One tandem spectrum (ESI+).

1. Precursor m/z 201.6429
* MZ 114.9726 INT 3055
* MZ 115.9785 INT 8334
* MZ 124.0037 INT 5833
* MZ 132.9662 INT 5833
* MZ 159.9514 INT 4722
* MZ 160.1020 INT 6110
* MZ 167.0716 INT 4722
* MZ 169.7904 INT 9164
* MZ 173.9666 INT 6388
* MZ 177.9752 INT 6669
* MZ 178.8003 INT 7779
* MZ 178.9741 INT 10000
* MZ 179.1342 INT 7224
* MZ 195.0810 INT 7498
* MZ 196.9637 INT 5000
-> Likely inorganic or metal-containing ion. Eluted at 567 s.

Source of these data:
Organism: Citrus sinensis
MS platform: maXis 4G
Preparation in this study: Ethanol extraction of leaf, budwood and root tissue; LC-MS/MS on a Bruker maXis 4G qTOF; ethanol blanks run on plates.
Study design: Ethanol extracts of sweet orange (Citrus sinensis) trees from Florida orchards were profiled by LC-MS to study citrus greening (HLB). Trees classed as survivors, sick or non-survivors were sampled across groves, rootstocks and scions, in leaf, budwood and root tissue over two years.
Material: Budwood
Extract: ethanol
Strain: Ruby Red scion
Disease rating: 4
Setting: orchard grove
Genotype: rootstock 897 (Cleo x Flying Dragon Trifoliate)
Health: Sick
Dataset: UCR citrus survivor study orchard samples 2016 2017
